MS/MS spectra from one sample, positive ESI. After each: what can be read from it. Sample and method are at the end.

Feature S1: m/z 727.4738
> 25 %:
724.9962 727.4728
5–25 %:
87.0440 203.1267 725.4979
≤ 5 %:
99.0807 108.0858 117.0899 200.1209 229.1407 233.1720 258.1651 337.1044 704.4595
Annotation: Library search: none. No formula scored well. Small ions: 99.0807 C6H11O+, 87.0440 C4H7O2+. Eluted at 8.6 min.

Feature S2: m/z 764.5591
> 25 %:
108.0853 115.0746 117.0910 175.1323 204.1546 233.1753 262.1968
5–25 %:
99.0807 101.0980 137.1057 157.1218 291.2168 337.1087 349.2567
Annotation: Best ion formula, uncertain: C44H79NO7P+. This scan alone may not settle the call. Eluted at 8.6 min.

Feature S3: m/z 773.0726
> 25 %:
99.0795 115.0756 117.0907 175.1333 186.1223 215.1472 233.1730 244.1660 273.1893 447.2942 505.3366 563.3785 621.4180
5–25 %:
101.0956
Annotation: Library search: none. No formula scored well. Small ions: 117.0907 C6H13O2+, 115.0756 C6H11O2+. Eluted at 8.6 min.

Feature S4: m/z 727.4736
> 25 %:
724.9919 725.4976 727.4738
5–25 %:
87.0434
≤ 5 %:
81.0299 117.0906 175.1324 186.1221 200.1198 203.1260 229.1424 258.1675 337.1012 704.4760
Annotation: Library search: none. No formula scored well. Small ions: 117.0906 C6H13O2+, 87.0434 C4H7O2+. Eluted at 8.6 min.

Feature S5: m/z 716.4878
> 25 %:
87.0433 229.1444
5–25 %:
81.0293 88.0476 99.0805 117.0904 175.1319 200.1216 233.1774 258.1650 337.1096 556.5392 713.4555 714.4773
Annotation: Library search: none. Ranked ion formulas (unconfirmed): C37H70N3O8S+ 0.14. Small ions: 99.0805 C6H11O+, 87.0433 C4H7O2+. Eluted at 8.6 min.

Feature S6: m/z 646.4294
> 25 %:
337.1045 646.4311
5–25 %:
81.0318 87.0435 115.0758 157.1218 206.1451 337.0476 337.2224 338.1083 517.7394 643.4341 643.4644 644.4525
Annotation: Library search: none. No formula scored well. Small ions: 115.0758 C6H11O2+, 87.0435 C4H7O2+. Eluted at 8.6 min.

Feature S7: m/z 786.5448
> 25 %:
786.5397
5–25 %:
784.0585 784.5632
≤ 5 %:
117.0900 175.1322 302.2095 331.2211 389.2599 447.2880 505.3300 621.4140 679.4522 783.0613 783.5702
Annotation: Best ion formula, uncertain: C46H77NO7P+. This scan alone may not settle the call. Eluted at 8.6 min.

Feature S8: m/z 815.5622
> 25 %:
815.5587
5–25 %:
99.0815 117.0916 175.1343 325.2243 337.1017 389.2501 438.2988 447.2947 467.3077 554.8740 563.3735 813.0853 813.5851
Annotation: Best ion formula, uncertain: C42H82NNaO10P+. What was isolated is the M+1 isotope of that ion. Eluted at 8.7 min.

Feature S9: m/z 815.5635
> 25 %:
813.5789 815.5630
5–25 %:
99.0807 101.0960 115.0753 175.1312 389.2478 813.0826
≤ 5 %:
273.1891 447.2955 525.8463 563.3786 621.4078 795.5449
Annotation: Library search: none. No formula scored well. Small ions: 115.0753 C6H11O2+, 101.0960 C6H13O+, 99.0807 C6H11O+. Eluted at 8.7 min.

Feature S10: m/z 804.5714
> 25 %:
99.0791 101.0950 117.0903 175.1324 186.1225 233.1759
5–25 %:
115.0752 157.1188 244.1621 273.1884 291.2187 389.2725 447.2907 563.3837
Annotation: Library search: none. No formula scored well. Small ions: 115.0752 C6H11O2+. Eluted at 8.7 min.

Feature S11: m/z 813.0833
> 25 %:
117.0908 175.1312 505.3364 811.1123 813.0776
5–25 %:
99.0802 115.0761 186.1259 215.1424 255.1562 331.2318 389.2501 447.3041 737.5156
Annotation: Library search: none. No formula scored well. Small ions: 117.0908 C6H13O2+, 99.0802 C6H11O+. Eluted at 8.7 min.

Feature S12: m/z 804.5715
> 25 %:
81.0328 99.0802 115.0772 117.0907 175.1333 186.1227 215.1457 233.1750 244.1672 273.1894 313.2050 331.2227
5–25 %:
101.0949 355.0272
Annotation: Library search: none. No formula scored well. Small ions: 117.0907 C6H13O2+, 99.0802 C6H11O+. Eluted at 8.7 min.

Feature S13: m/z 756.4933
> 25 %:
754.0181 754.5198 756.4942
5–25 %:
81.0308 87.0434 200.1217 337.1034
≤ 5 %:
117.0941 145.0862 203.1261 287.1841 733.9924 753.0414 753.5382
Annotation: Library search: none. No formula scored well. Small ions: 145.0862 C7H13O3+, 87.0434 C4H7O2+. Eluted at 8.7 min.

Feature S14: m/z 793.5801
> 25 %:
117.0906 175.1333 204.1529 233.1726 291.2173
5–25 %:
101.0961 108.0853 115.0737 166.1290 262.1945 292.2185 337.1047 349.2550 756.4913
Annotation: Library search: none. No formula scored well. Small ions: 117.0906 C6H13O2+, 101.0961 C6H13O+. Eluted at 8.7 min.

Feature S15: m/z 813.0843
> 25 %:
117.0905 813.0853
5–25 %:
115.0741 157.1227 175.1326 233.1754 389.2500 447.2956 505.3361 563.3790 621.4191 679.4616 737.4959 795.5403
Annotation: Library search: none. No formula scored well. Small ions: 157.1227 C9H17O2+. Eluted at 8.7 min.

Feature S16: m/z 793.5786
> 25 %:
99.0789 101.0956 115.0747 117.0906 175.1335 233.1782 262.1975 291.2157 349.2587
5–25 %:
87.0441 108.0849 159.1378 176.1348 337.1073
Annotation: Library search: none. No formula scored well. Small ions: 159.1378 C9H19O2+, 87.0441 C4H7O2+. Eluted at 8.7 min.

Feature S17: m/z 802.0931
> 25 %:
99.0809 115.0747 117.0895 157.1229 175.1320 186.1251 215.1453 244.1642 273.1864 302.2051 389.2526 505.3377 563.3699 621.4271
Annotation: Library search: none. No formula scored well. Small ions: 99.0809 C6H11O+. Eluted at 8.8 min.

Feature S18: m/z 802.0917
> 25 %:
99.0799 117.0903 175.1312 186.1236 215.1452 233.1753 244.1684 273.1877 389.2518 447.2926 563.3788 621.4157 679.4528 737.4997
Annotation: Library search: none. No formula scored well. Eluted at 8.8 min.

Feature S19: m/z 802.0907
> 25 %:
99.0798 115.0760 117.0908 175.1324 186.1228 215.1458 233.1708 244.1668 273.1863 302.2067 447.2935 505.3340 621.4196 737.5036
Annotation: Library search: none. No formula scored well. Small ions: 117.0908 C6H13O2+. Eluted at 8.8 min.

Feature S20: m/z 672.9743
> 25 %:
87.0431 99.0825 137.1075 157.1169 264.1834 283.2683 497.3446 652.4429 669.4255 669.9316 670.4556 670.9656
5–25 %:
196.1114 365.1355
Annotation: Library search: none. No formula scored well. Small ions: 137.1075 C8H13N2+, 87.0431 C4H7O2+. Eluted at 8.8 min.

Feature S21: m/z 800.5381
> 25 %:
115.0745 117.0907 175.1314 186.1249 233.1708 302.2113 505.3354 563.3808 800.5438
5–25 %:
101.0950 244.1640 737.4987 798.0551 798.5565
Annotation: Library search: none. No formula scored well. Small ions: 117.0907 C6H13O2+. Eluted at 8.8 min.

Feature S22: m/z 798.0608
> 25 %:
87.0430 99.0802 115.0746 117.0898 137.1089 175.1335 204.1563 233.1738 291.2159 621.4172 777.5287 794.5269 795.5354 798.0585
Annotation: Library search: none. No formula scored well. Small ions: 99.0802 C6H11O+. Eluted at 8.8 min.

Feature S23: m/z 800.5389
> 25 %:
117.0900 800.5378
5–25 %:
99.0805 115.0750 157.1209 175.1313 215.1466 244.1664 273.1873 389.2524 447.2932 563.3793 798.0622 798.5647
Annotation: Best ion formula, uncertain: C43H79NO10P+. This scan alone may not settle the call. Eluted at 8.8 min.

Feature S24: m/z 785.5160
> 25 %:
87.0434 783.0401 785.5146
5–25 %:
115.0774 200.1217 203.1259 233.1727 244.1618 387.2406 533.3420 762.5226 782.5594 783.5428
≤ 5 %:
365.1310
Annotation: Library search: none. No formula scored well. Small ions: 87.0434 C4H7O2+. Eluted at 8.8 min.

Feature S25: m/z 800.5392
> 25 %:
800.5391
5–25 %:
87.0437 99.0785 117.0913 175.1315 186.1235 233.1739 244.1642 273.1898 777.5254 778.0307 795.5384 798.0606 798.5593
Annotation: Best ion formula, uncertain: C43H79NO10P+. This scan alone may not settle the call. Eluted at 8.9 min.

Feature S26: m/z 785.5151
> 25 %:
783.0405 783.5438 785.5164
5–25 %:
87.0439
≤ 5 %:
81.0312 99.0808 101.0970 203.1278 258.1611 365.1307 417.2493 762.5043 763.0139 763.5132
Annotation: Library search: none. No formula scored well. Small ions: 99.0808 C6H11O+, 87.0439 C4H7O2+. Eluted at 8.9 min.

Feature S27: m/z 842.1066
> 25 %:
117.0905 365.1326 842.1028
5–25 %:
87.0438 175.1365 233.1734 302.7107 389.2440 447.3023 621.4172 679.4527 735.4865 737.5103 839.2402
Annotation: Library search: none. No formula scored well. Small ions: 87.0438 C4H7O2+. Eluted at 8.9 min.

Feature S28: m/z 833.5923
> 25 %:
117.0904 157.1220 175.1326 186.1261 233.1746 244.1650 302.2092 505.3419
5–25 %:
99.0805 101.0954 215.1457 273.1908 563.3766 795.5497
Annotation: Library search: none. No formula scored well. Small ions: 157.1220 C9H17O2+, 99.0805 C6H11O+. Eluted at 8.9 min.

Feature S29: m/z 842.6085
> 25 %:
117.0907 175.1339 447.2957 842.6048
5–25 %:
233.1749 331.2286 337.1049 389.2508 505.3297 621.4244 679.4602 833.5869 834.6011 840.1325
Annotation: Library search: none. No formula scored well. Small ions: 117.0907 C6H13O2+. Eluted at 8.9 min.

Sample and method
Source: Homo sapiens
Instrument: maXis
Study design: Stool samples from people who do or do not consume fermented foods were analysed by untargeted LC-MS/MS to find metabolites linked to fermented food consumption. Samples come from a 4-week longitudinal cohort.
Material: feces
Dataset: Danone fermentation study
Repository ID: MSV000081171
